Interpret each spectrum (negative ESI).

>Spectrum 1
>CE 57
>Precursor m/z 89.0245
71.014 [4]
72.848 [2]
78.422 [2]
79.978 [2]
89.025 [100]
Tentative composition C3H5O3-. tR 262 s.

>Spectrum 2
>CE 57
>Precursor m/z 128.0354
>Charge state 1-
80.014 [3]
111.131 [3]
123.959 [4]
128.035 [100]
Composition C5H6NO3-; not identified further. tR 265 s.

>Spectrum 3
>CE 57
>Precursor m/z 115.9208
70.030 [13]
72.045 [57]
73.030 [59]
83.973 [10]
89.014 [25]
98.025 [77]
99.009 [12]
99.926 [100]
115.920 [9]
No formula scored well. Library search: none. The spectrum may be mixed. tR 266 s.

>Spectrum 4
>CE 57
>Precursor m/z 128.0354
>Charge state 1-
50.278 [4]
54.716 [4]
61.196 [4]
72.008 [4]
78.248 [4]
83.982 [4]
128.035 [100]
Composition C5H6NO3-; not identified further. This scan alone may not settle the call. tR 270 s.

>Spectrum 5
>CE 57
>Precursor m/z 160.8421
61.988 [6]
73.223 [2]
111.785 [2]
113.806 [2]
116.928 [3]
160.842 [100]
Likely inorganic or metal-containing ion. This scan alone may not settle the call. Confidence 0.78. tR 271 s.

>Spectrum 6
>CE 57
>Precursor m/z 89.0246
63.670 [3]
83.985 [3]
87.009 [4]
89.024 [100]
C3H5O3-; most likely C3H6O3 as [M-H]-. No structure assigned. tR 272 s.

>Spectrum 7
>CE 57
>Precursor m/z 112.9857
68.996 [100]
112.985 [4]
Likely Trifluoroacetic acid, O=C(O)C(F)(F)F (C2HF3O2, [M-H]-). This scan alone may not settle the call. Confidence 0.76. tR 273 s.
Assigned peaks: m/z 68.996 CF3- (loss of CO2); m/z 112.985 C2F3O2- (precursor)
Chance of each structure for C2HF3O2 [M-H]-: Trifluoroacetic acid, O=C(O)C(F)(F)F: 0.76; not listed: 0.24

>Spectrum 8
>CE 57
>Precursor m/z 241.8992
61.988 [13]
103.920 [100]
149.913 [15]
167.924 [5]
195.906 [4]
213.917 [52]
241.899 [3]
Likely inorganic or metal-containing ion. Confidence 0.80. tR 275 s.

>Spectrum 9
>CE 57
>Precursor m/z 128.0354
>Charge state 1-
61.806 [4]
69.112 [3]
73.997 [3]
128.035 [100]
Tentative composition C5H6NO3-. This scan alone may not settle the call. tR 275 s.

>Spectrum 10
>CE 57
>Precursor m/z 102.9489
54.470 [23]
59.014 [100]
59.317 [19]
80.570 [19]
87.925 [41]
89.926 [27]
Likely inorganic or metal-containing ion. This scan alone may not settle the call. Confidence 0.78. tR 276 s.

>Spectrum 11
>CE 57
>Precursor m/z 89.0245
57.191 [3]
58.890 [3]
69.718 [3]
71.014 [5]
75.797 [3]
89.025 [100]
C3H5O3-; most likely C3H6O3 as [M-H]-. No structure assigned. tR 277 s.

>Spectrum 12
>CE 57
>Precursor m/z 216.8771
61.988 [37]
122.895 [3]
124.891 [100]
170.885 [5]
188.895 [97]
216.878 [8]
Likely inorganic or metal-containing ion. Confidence 0.80. tR 280 s.

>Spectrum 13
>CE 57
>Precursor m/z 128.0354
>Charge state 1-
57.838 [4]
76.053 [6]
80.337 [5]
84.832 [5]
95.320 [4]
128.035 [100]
Composition C5H6NO3-; not identified further. This scan alone may not settle the call. tR 280 s.

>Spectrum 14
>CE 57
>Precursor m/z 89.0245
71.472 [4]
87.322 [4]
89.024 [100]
Composition C3H5O3-; not identified further. This scan alone may not settle the call. tR 282 s.

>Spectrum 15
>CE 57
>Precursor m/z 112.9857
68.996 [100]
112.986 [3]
Likely Trifluoroacetic acid, O=C(O)C(F)(F)F (C2HF3O2, [M-H]-). This scan alone may not settle the call. Confidence 0.76. tR 283 s.
Assigned peaks: m/z 68.996 CF3- (loss of CO2); m/z 112.986 C2F3O2- (precursor)
Chance of each structure for C2HF3O2 [M-H]-: Trifluoroacetic acid, O=C(O)C(F)(F)F: 0.76; not listed: 0.24

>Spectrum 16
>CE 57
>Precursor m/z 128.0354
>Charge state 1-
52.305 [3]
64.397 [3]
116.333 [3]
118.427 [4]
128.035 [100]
Tentative composition C5H6NO3-. This scan alone may not settle the call. tR 285 s.

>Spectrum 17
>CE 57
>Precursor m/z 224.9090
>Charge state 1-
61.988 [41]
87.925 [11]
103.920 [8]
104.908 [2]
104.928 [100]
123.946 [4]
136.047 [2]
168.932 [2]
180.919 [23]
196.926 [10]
Likely inorganic or metal-containing ion. Confidence 0.80. tR 286 s.

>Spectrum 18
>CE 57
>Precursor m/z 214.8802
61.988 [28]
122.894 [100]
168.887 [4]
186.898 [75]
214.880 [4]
Likely inorganic or metal-containing ion. Confidence 0.80. tR 286 s.

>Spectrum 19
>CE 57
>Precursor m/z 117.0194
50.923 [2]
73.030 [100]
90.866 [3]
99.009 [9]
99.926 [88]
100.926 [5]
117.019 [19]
Likely Succinic acid, O=C(O)CCC(=O)O (C4H6O4, [M-H]-). Confidence 0.75. tR 287 s.
Assigned peaks: m/z 73.030 C3H5O2- (loss of CO2); m/z 99.009 C4H3O3- (loss of H2O); m/z 117.019 C4H5O4- (precursor)
Chance of each structure for C4H6O4 [M-H]-: Succinic acid, O=C(O)CCC(=O)O: 0.75; not listed: 0.25

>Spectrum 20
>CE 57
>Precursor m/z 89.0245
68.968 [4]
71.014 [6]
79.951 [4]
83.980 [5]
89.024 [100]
C3H5O3-; most likely C3H6O3 as [M-H]-. No structure assigned. tR 288 s.

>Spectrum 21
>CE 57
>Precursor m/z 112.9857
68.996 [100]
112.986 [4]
Tentatively Trifluoroacetic acid, O=C(O)C(F)(F)F (C2HF3O2, [M-H]-). Likely class: Carboxylic acids and derivatives. This scan alone may not settle the call. Confidence 0.55. tR 288 s.
Assigned peaks: m/z 68.996 CF3- (loss of CO2); m/z 112.986 C2F3O2- (precursor)
Chance of each structure for C2HF3O2 [M-H]-: Trifluoroacetic acid, O=C(O)C(F)(F)F: 0.55; 2,2-difluoro-2-hydroxyacetyl fluoride, O=C(F)C(O)(F)F: 0.05; difluoromethyl carbonofluoridate, O=C(F)OC(F)F: 0.04; not listed: 0.36

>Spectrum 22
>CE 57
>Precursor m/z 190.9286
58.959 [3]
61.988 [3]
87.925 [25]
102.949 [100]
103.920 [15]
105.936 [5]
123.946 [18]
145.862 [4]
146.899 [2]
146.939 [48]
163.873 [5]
Likely inorganic or metal-containing ion. Confidence 0.80. tR 292 s.

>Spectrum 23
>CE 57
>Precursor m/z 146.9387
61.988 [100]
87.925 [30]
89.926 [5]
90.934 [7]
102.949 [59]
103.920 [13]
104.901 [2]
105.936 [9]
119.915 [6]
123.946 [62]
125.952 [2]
Likely inorganic or metal-containing ion. Confidence 0.80. tR 294 s.

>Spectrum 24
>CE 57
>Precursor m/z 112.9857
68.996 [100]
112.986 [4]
Likely Trifluoroacetic acid, O=C(O)C(F)(F)F (C2HF3O2, [M-H]-). This scan alone may not settle the call. Confidence 0.76. tR 298 s.
Assigned peaks: m/z 68.996 CF3- (loss of CO2); m/z 112.986 C2F3O2- (precursor)
Chance of each structure for C2HF3O2 [M-H]-: Trifluoroacetic acid, O=C(O)C(F)(F)F: 0.76; not listed: 0.24

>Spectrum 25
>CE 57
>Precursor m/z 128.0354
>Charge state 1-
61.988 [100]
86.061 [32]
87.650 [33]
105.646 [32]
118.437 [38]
Composition C5H6NO3-; not identified further. Much of the strong signal is not assigned to this ion. tR 299 s.

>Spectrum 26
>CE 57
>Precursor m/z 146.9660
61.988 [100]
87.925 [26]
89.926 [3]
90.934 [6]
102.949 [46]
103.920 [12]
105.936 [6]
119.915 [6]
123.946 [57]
Likely inorganic or metal-containing ion. Confidence 0.80. The spectrum may be mixed. tR 300 s.

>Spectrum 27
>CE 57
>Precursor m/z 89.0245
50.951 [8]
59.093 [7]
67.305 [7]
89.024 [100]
Tentative composition C3H5O3-. This scan alone may not settle the call. tR 303 s.

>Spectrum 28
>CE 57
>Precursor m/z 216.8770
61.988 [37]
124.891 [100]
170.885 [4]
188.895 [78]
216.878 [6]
Likely inorganic or metal-containing ion. Confidence 0.80. tR 306 s.

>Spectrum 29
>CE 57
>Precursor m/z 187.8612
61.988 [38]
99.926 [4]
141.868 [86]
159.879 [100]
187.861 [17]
Likely inorganic or metal-containing ion. Confidence 0.80. tR 307 s.

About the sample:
Study organism: Eggerthella lenta
Mass spectrometer: Thermo Q Exactive HF hybrid Orbitrap
This injection: time point: TP4; time: 56; material: Bacterial culture supernatant
Data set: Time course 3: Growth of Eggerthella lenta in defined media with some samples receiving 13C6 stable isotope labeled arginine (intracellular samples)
